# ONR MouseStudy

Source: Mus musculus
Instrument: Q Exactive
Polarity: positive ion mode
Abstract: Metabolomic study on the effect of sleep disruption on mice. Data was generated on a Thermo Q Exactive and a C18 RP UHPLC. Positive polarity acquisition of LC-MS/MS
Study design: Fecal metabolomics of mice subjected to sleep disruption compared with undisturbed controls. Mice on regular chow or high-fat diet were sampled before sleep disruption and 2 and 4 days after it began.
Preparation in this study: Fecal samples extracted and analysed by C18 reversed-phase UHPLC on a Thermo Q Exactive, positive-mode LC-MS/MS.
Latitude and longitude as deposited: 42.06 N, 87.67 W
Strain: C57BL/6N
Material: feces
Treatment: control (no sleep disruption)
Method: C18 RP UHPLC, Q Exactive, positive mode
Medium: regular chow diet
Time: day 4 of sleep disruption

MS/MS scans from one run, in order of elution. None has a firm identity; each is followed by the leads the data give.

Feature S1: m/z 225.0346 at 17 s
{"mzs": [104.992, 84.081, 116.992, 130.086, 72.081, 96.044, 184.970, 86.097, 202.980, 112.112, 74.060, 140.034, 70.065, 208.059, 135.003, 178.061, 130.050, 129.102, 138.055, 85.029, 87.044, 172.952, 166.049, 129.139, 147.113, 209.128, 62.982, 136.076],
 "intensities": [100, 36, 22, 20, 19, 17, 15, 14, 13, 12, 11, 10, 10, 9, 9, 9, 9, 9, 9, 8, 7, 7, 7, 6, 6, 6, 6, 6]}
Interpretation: Low-mass fragments fit 140.034 C6H6NO3+, 85.029 C4H5O2+.

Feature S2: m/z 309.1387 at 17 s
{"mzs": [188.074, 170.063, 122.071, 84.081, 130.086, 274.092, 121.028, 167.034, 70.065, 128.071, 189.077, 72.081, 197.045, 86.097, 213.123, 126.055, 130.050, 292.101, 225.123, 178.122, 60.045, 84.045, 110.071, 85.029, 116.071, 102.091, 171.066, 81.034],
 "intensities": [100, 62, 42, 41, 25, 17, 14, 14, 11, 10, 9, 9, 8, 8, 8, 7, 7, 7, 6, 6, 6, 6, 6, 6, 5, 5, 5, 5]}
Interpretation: [M]+ of C14H21N4O2S; best candidate, uncertain: Cc1ncc(C[n+]2c(CCO)sc(CCO)c2C)c(N)n1. (p = 0.51).
Ranked candidates for C14H21N4O2S [M]+: 51% Cc1ncc(C[n+]2c(CCO)sc(CCO)c2C)c(N)n1; 3% Cc1ncc(C[n+]2c(C(C)O)sc(CCO)c2C)c(N)n1; 46% none of these
Peak formulas, by exact mass: 60.045: C2H6NO+; 70.065: C4H8N+; 72.081: C4H10N+; 81.034: C5H5O+; 84.045: C4H6NO+; 84.081: C5H10N+; 85.029: C4H5O2+; 86.097: C5H12N+; 102.091: C5H12NO+; 110.071: C5H8N3+; 116.071: C5H10NO2+; 121.028: C7H5O2+; 122.071: C6H8N3+; 126.055: C6H8NO2+; 128.071: C6H10NO2+; 130.086: C6H12NO2+; 170.063: C8H12NOS+; 178.122: C11H16NO+; 188.074: C8H14NO2S+

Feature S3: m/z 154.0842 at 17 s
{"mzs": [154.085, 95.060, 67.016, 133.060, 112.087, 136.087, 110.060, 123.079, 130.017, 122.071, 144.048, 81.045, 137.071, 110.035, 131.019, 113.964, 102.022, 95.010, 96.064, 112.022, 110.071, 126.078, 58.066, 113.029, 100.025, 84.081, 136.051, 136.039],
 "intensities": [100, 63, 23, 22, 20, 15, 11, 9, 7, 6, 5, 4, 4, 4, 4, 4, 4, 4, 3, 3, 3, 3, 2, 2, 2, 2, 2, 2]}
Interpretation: Ion formula probably C6H13NNaO2+. This spectrum alone may not be enough to confirm it.

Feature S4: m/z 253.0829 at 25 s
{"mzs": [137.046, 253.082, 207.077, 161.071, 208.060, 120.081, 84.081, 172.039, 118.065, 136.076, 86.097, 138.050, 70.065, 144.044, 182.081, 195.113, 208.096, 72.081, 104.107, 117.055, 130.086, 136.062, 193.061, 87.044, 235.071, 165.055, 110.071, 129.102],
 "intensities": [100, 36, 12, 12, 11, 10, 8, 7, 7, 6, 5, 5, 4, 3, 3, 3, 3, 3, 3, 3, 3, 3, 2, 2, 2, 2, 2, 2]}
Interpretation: Ion formula probably C11H13N2O5+. A better scan would help confirm this.

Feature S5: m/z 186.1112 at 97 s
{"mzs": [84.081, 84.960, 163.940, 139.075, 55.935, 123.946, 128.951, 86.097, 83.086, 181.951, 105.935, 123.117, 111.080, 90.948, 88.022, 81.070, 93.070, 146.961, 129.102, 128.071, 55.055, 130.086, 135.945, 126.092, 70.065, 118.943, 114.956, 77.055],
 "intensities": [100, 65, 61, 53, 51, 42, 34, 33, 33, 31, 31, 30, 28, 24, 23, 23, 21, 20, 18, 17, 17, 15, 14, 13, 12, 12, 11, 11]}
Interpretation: Ion formula probably C9H16NO3+. A better scan would help confirm this. Some main peaks are unassigned, so the spectrum may be mixed.

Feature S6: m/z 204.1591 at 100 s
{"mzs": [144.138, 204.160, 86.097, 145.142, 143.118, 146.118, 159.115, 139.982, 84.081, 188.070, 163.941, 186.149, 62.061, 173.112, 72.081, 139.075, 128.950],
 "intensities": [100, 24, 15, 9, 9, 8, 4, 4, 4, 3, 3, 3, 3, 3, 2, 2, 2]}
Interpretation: Ion C10H22NO3+, likely [M+H]+ of C10H21NO3; structure open. (p = 0.85).
Peak formulas, by exact mass: 86.097: C5H12N+; 144.138: C8H18NO+ loss of C2H4O2; 146.118: C7H16NO2+ loss of C3H6O; 204.160: precursor

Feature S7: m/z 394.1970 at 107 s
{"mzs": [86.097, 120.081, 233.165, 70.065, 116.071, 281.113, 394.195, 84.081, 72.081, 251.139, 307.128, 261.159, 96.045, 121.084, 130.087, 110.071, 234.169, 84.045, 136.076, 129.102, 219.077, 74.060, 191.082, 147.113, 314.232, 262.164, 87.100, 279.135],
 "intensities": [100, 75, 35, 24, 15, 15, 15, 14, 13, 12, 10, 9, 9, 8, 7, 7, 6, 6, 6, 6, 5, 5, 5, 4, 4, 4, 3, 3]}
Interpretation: Ion C19H28N3O6+, likely [M+H]+ of C19H27N3O6; structure open. (p = 0.85).
Ranked candidates for C19H27N3O6 [M+H]+: 24% Ile-Phe-Asp, CCC(C)C(N)C(=O)NC(Cc1ccccc1)C(=O)NC(CC(=O)O)C(=O)O; 5% Leu-Phe-Asp, CC(C)CC(N)C(=O)NC(Cc1ccccc1)C(=O)NC(CC(=O)O)C(=O)O; 71% none of these
Peak formulas, by exact mass: 70.065: C4H8N+; 72.081: C4H10N+; 74.060: C3H8NO+; 84.045: C4H6NO+; 84.081: C5H10N+; 86.097: C5H12N+; 96.045: C5H6NO+; 110.071: C5H8N3+; 116.071: C5H10NO2+; 120.081: C8H10N+; 129.102: C6H13N2O+; 130.087: C6H12NO2+; 136.076: C8H10NO+; 147.113: C6H15N2O2+; 191.082: C10H11N2O2+; 219.077: C11H11N2O3+; 233.165: C14H21N2O+; 251.139: C13H19N2O3+; 261.159: C15H21N2O2+; 281.113: C13H17N2O5+; 307.128: C15H19N2O5+ loss of C4H9NO; 394.195: precursor

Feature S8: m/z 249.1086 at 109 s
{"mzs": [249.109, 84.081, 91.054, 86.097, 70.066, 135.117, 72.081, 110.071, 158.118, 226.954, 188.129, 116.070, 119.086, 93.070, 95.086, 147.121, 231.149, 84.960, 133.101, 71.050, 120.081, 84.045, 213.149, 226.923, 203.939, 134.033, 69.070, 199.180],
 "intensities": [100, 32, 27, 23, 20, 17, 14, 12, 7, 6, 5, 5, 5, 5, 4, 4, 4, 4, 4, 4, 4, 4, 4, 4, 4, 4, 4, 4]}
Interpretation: Low-mass fragments fit 135.117 C10H15+, 133.101 C10H13+, 119.086 C9H11+, 116.070 C5H10NO2+, 95.086 C7H11+, 93.070 C7H9+, 91.054 C7H7+, 86.097 C5H12N+, 84.081 C5H10N+, 84.045 C4H6NO+, 72.081 C4H10N+, 71.050 C4H7O+, 70.066 C4H8N+, 69.070 C5H9+. Tentative formulas, best first: C10H21N2OS2+ 0.24.

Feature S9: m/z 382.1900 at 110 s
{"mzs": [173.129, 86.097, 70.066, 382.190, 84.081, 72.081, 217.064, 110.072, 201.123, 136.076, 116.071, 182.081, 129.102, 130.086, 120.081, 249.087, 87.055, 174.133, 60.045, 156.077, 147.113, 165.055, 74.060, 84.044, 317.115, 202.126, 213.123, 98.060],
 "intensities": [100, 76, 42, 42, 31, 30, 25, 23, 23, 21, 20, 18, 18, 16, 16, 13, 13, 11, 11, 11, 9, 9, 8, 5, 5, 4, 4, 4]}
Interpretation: Low-mass fragments fit 120.081 C8H10N+, 116.071 C5H10NO2+, 87.055 C3H7N2O+, 86.097 C5H12N+, 84.081 C5H10N+, 84.044 C4H6NO+, 74.060 C3H8NO+, 72.081 C4H10N+, 70.066 C4H8N+, 60.045 C2H6NO+.

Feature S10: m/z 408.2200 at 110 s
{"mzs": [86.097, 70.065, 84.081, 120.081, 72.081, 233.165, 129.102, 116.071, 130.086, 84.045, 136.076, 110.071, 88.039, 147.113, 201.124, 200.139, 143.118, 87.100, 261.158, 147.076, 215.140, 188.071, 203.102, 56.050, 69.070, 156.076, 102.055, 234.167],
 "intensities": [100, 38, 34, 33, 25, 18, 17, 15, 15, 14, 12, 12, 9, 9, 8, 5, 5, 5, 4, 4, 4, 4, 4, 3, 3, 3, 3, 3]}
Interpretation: Low-mass fragments fit 120.081 C8H10N+, 116.071 C5H10NO2+, 88.039 C3H6NO2+, 86.097 C5H12N+, 84.081 C5H10N+, 84.045 C4H6NO+, 72.081 C4H10N+, 70.065 C4H8N+.

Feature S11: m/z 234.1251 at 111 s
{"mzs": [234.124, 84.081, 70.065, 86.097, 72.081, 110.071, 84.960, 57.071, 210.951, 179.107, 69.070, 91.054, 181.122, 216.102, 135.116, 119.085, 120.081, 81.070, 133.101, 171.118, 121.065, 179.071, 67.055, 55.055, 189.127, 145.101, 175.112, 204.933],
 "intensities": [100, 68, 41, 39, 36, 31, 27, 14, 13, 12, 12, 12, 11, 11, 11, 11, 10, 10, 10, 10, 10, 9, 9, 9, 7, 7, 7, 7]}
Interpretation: Low-mass fragments fit 171.118 C13H15+, 145.101 C11H13+, 135.116 C10H15+, 133.101 C10H13+, 120.081 C8H10N+, 119.085 C9H11+, 91.054 C7H7+, 86.097 C5H12N+, 84.081 C5H10N+, 81.070 C6H9+, 72.081 C4H10N+, 70.065 C4H8N+, 69.070 C5H9+, 67.055 C5H7+, 57.071 C4H9+, 55.055 C4H7+.

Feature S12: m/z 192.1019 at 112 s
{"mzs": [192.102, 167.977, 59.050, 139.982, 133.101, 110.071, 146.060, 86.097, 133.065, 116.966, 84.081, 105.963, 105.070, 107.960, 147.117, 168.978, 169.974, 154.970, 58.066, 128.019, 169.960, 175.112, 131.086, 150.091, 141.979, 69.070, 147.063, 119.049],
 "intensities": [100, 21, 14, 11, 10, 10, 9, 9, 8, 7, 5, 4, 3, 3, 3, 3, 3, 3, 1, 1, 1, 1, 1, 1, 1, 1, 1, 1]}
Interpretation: Composition C11H14NO2+; not identified further.

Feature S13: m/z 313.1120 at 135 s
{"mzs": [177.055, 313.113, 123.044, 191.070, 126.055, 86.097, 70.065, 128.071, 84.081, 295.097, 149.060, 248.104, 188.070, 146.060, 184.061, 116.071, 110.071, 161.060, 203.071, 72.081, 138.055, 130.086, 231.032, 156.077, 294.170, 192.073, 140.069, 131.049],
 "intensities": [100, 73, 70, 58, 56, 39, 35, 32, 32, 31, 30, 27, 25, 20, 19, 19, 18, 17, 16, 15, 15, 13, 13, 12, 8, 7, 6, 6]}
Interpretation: Low-mass fragments fit 116.071 C5H10NO2+, 86.097 C5H12N+, 84.081 C5H10N+, 72.081 C4H10N+, 70.065 C4H8N+.

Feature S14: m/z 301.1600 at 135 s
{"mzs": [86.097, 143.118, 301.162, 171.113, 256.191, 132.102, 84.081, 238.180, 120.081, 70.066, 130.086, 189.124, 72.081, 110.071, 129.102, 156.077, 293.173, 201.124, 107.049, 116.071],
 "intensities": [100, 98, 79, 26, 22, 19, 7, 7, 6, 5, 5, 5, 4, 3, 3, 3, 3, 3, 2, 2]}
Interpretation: Low-mass fragments fit 120.081 C8H10N+, 86.097 C5H12N+, 84.081 C5H10N+, 70.066 C4H8N+.

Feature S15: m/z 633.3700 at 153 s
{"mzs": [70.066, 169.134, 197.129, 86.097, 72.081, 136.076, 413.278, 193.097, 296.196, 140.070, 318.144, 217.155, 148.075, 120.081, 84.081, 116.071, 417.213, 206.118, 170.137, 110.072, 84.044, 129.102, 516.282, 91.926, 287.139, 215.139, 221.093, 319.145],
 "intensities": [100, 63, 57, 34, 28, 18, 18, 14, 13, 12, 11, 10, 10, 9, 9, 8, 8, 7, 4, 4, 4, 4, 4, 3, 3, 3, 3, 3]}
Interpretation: Low-mass fragments fit 120.081 C8H10N+, 116.071 C5H10NO2+, 86.097 C5H12N+, 84.081 C5H10N+, 72.081 C4H10N+, 70.066 C4H8N+.
